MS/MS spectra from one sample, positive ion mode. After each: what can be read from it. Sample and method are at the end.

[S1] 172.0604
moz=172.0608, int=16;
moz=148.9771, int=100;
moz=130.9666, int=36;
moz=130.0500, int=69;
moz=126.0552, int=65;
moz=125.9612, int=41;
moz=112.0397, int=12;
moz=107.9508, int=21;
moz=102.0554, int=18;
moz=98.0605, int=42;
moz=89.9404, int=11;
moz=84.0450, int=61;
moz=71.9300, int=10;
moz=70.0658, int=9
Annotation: Tentative composition C7H10NO4+. Confidence 0.77. tR 194 s.
Peaks: 70.0658 = C4H8N+ | 84.0450 = C4H6NO+ | 98.0605 = C5H8NO+ | 102.0554 = C4H8NO2+ | 112.0397 = C5H6NO2+ | 126.0552 = C6H8NO2+ | 130.0500 = C5H8NO3+ | 172.0608 = C7H10NO4+ precursor

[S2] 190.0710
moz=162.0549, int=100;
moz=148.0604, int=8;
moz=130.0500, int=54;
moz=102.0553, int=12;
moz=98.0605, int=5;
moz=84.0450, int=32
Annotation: Ion formula C7H12NO5+; adduct and structure open. tR 199 s.

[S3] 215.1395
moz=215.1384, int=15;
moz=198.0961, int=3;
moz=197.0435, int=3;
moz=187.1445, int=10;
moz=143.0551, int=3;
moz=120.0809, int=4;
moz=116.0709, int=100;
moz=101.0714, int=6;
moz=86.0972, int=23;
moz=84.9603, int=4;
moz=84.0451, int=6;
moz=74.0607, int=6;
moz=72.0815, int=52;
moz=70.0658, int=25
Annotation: Likely Valylproline, CC(C)C(N)C(=O)N1CCCC1C(=O)O or a close isomer (C10H18N2O3, [M+H]+). Class: Carboxylic acids and derivatives. Confidence 0.73. tR 184 s.
Chance of each structure for C10H18N2O3 [M+H]+: Valylproline, CC(C)C(N)C(=O)N1CCCC1C(=O)O: 73% | not listed: 27%
Peaks: 70.0658 = C4H8N+ | 72.0815 = C4H10N+ | 74.0607 = C3H8NO+ | 84.0451 = C4H6NO+ | 86.0972 = C5H12N+ | 101.0714 = C4H9N2O+ | 116.0709 = C5H10NO2+ | 120.0809 = C8H10N+ | 187.1445 = C9H19N2O2+ | 215.1384 = C10H19N2O3+ precursor

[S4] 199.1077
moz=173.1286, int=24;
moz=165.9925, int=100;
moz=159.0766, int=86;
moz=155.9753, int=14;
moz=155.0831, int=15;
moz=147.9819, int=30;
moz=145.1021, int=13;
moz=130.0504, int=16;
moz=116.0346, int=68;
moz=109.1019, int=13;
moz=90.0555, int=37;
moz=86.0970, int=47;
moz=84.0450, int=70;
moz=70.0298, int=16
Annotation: Ion C9H15N2O3+, likely [M+H]+ of C9H14N2O3; structure open. Confidence 0.75. tR 172 s.
Peaks: 70.0298 = C3H4NO+ | 84.0450 = C4H6NO+ | 86.0970 = C5H12N+ | 90.0555 = C3H8NO2+ | 109.1019 = C8H13+ | 116.0346 = C4H6NO3+ | 130.0504 = C5H8NO3+ | 159.0766 = C6H11N2O3+

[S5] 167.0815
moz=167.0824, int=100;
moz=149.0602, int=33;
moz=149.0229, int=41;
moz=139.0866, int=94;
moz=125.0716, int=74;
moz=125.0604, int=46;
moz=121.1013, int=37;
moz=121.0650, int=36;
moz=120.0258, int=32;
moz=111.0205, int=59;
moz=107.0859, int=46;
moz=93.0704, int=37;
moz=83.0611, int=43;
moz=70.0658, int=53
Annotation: Ion C8H11N2O2+, likely [M+H]+ of C8H10N2O2; structure open. Confidence 0.83. tR 172 s.
Chance of each structure for C8H10N2O2 [M+H]+: C=C1NC(=O)C2CCCN2C1=O: 9% | C=C1C(=O)N2CCCCN2C1=O: 5% | 2,3,4a,5,6,8a-hexahydrophthalazine-1,4-dione, O=C1NNC(=O)C2CCC=CC12: 4% | not listed: 82%
Peaks: 70.0658 = C4H8N+ | 83.0611 = C4H7N2+ | 93.0704 = C7H9+ | 125.0604 = C7H9O2+ | 125.0716 = C6H9N2O+ | 139.0866 = C7H11N2O+ | 167.0824 = C8H11N2O2+ precursor

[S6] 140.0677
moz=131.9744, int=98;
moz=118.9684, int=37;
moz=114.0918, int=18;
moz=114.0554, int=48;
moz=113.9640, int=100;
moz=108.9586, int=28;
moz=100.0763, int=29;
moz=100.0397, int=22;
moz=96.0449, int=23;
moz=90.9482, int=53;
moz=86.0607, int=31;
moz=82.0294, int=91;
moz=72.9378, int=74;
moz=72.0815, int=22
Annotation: By mass alone: 100.0763 C5H10NO+, 86.0607 C4H8NO+, 72.0815 C4H10N+. Formula: undetermined. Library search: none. tR 178 s.

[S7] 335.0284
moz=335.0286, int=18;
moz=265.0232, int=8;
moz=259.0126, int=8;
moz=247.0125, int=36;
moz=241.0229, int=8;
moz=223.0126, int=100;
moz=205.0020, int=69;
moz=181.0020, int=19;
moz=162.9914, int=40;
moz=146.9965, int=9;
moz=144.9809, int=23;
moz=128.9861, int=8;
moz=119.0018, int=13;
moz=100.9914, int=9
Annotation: Reads as metal adduct ion. Confidence 0.90. tR 161 s.

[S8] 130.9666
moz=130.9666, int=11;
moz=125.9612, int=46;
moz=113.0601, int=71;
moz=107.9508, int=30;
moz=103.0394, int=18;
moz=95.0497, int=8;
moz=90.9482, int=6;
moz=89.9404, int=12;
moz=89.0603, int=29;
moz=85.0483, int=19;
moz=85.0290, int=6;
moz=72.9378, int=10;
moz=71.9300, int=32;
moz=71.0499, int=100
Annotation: Reads as iron adduct ion (FeC2H5NO2+). This scan alone may not settle the call. Confidence 0.95. tR 183 s.

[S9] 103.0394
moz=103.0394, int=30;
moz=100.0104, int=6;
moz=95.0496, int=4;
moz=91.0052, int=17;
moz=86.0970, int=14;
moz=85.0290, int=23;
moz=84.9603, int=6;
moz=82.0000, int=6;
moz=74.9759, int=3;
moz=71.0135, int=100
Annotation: Neutral losses: H2O to 85.0290, CH4O to 71.0135. By mass alone: 85.0290 C4H5O2+. Formula: undetermined. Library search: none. tR 166 s.

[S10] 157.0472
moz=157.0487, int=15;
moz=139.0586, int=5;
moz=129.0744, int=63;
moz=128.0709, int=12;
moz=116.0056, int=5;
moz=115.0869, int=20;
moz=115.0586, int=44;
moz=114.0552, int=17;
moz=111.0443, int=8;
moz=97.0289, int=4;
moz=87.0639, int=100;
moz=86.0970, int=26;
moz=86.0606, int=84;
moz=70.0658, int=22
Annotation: Formula: undetermined. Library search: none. tR 165 s.

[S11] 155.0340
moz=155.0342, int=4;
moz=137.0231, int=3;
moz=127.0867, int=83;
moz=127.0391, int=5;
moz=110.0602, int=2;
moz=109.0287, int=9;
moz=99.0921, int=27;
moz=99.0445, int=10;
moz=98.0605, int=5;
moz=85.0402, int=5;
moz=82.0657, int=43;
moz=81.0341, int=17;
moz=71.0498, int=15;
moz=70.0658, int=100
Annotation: Neutral losses: C2H2O3 to 81.0341. By mass alone: 127.0391 C6H7O3+, 109.0287 C6H5O2+, 99.0445 C5H7O2+, 85.0402 C3H5N2O+, 81.0341 C5H5O+, 71.0498 C4H7O+. Formula: undetermined. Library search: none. tR 188 s.

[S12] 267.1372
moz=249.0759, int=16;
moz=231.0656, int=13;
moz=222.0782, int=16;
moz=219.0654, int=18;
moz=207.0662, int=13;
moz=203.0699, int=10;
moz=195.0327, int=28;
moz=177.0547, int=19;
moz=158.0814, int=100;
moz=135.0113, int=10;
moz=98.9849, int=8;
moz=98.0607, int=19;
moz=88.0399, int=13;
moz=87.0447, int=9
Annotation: By mass alone: 88.0399 C3H6NO2+, 87.0447 C4H7O2+. Tentative formulas, best first: C10H23N2O4S+, score 0.10. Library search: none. tR 197 s.

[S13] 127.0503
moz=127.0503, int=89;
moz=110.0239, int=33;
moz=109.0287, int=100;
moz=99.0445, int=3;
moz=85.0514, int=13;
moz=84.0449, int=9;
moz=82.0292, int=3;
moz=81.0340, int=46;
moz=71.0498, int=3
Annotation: Ion C5H7N2O2+, likely [M+H]+ of C5H6N2O2; structure open. tR 171 s.

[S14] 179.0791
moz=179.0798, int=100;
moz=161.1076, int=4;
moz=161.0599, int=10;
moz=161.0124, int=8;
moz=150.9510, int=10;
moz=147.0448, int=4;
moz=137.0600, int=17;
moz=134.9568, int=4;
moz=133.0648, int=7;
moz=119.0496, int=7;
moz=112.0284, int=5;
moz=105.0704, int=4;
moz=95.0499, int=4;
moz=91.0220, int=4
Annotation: Tentative composition C7H12N2NaO2+. Another ion of the same compound would help confirm this. tR 177 s.

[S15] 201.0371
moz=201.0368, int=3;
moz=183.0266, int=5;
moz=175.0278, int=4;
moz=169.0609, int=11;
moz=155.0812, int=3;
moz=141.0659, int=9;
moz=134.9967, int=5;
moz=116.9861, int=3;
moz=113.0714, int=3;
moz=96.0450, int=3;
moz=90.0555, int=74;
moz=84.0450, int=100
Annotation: Formula: undetermined. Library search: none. tR 193 s.

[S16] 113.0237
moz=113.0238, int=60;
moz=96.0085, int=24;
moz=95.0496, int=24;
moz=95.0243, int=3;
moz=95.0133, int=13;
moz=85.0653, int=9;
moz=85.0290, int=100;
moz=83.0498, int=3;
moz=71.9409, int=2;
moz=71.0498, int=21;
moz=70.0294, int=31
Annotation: Tentative composition C5H5O3+. Confidence 0.53. tR 160 s.
Peaks: 85.0290 = C4H5O2+ | 95.0133 = C5H3O2+ | 113.0238 = C5H5O3+ precursor

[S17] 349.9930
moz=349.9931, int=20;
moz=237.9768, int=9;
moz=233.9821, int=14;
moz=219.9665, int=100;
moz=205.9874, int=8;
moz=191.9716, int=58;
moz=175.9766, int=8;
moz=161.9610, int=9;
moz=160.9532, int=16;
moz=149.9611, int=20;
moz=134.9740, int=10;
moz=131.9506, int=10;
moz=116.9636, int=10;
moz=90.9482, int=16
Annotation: Reads as inorganic or metal-containing ion. Confidence 0.80. tR 162 s.

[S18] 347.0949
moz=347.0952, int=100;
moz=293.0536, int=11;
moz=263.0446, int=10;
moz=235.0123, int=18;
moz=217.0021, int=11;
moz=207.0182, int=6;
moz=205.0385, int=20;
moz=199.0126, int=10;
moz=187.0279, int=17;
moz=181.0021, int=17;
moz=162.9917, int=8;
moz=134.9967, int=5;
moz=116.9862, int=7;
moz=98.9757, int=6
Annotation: Formula: undetermined. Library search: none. tR 200 s.

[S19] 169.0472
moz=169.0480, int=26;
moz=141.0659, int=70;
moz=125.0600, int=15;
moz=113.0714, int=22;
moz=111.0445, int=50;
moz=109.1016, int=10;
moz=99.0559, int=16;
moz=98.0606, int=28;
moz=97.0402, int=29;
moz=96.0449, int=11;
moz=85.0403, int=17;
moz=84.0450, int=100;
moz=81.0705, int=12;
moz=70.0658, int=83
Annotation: By mass alone: 99.0559 C4H7N2O+, 97.0402 C4H5N2O+, 96.0449 C5H6NO+. Formula: undetermined. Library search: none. tR 182 s.

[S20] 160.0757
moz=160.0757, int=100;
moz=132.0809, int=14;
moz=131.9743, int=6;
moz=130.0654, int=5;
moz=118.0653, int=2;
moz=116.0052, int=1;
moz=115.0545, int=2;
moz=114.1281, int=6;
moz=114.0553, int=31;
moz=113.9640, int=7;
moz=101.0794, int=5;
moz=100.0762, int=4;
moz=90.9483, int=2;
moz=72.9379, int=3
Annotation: Ion C10H10NO+, likely [M+H]+ of C10H9NO; structure open. tR 189 s.

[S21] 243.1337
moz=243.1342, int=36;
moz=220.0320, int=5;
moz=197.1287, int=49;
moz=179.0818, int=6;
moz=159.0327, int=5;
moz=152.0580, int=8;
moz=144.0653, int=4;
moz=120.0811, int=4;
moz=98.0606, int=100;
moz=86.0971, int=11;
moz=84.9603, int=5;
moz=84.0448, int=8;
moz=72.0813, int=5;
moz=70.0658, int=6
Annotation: Ion formula C11H19N2O4+; adduct and structure open. This scan alone may not settle the call. Confidence 0.94. tR 187 s.
Chance of each structure: Pyroglutamylleucine, CC(C)CC(NC(=O)C1CCC(=O)N1)C(=O)O as [M+H]+: 4% | CC(C)CC1NC(=O)C(CCC(=O)O)NC1=O as [M+H]+: 3% | PyroglutamylIsoleucine, CCC(C)C(NC(=O)C1CCC(=O)N1)C(=O)O as [M+H]+: 3% | glutamylisoleucine, CCC(C)C(NC(=O)C(N)CCC(=O)O)C(=O)O as [M+H-H2O]+: 3% | not listed: 87%
Peaks: 70.0658 = C4H8N+ | 72.0813 = C4H10N+ | 84.0448 = C4H6NO+ | 86.0971 = C5H12N+ | 98.0606 = C5H8NO+ | 120.0811 = C8H10N+ | 144.0653 = C6H10NO3+ | 179.0818 = C9H11N2O2+ | 197.1287 = C10H17N2O2+ | 243.1342 = C11H19N2O4+ precursor

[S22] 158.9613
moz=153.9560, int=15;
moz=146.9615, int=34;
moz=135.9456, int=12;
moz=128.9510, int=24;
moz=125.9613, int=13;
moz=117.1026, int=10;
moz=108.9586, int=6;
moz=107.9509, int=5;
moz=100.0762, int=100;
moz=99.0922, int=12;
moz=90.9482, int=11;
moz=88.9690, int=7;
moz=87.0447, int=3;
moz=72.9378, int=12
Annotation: Reads as inorganic or metal-containing ion. Confidence 0.80. tR 186 s.

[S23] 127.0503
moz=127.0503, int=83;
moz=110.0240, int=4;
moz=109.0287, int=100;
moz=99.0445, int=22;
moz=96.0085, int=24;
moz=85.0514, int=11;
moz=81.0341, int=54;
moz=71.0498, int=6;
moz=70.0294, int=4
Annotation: Ion C5H7N2O2+, likely [M+H]+ of C5H6N2O2; structure open. tR 196 s.

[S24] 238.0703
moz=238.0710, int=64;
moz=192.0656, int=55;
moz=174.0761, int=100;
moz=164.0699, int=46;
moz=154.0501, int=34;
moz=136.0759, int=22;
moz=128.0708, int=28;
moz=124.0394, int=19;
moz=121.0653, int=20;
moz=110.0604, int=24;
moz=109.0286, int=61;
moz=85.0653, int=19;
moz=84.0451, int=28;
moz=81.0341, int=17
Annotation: Neutral losses: CH2O2 to 192.0656, C2H2O3 to 164.0699, C5H7NO3 to 109.0286. Tentative formulas, best first: C11H12NO5+, score 0.90. Top candidate: [M+H]+ of C11H11NO5. Under C11H12NO5+: peaks explained: 192.0656 C10H10NO3+, 154.0501 C7H8NO3+, 136.0759 C8H10NO+, 124.0394 C6H6NO2+, 121.0653 C8H9O+, 110.0604 C6H8NO+, 109.0286 C6H5O2+, 85.0653 C5H9O+, 84.0451 C4H6NO+, 81.0341 C5H5O+. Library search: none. tR 198 s.

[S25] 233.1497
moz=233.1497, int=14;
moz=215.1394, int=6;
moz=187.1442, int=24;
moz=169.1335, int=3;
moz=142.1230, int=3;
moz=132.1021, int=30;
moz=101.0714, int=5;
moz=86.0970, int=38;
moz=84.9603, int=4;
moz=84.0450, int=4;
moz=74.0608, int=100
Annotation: Ion C10H21N2O4+, likely [M+H]+ of C10H20N2O4; structure open. Class: Carboxylic acids and derivatives. Confidence 0.98. tR 180 s.
Chance of each structure for C10H20N2O4 [M+H]+: Threonylleucine, CC(C)CC(NC(=O)C(N)C(C)O)C(=O)O: 30% | Thr-Ile, CCC(C)C(NC(=O)C(N)C(C)O)C(=O)O: 10% | not listed: 60%
Peaks: 74.0608 = C3H8NO+ | 84.0450 = C4H6NO+ | 86.0970 = C5H12N+ | 101.0714 = C4H9N2O+ | 132.1021 = C6H14NO2+ | 187.1442 = C9H19N2O2+ | 215.1394 = C10H19N2O3+ | 233.1497 = C10H21N2O4+ precursor

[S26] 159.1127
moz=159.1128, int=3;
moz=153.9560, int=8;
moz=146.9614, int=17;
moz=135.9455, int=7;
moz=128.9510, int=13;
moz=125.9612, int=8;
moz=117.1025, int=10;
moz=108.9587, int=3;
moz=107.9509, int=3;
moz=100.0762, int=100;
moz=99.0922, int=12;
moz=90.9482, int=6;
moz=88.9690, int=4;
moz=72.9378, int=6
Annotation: Ion C7H15N2O2+, likely [M+H]+ of C7H14N2O2; structure open. This scan alone may not settle the call. Confidence 0.78. tR 190 s.
Chance of each structure for C7H14N2O2 [M+H]+: heptanediamide, NC(=O)CCCCCC(N)=O: 39% | not listed: 61%
Peaks: 99.0922 = C5H11N2+ | 100.0762 = C5H10NO+ | 117.1025 = C5H13N2O+ | 159.1128 = C7H15N2O2+ precursor

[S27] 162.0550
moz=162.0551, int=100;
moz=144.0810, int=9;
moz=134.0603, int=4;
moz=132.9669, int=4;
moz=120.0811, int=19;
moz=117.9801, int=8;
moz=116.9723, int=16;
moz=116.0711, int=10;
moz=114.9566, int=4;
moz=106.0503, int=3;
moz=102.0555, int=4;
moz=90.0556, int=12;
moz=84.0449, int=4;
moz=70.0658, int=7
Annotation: Ion formula C9H8NO2+; adduct and structure open. tR 176 s.

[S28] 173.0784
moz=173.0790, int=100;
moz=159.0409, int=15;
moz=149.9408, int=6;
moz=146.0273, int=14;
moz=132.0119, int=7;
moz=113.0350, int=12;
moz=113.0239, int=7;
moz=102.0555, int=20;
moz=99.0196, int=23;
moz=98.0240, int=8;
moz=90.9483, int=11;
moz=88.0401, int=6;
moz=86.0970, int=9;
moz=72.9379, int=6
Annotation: By mass alone: 113.0350 C4H5N2O2+, 113.0239 C5H5O3+, 102.0555 C4H8NO2+, 99.0196 C3H3N2O2+, 98.0240 C4H4NO2+. Formula: undetermined. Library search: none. tR 183 s.

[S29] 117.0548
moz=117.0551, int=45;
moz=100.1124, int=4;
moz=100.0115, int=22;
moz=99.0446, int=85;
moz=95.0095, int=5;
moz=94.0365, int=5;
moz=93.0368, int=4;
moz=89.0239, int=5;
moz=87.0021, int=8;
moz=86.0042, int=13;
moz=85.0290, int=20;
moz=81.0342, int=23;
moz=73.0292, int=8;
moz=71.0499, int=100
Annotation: Ion C5H9O3+, likely [M+H]+ of C5H8O3; structure open. Confidence 0.74. tR 158 s.
Peaks: 71.0499 = C4H7O+ | 73.0292 = C3H5O2+ | 81.0342 = C5H5O+ | 85.0290 = C4H5O2+ | 89.0239 = C3H5O3+ | 99.0446 = C5H7O2+ | 117.0551 = C5H9O3+ precursor

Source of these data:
Source given for the study: Streptomyces
MS platform: Q Exactive
Genotype: wild type
Extract: methanol
Data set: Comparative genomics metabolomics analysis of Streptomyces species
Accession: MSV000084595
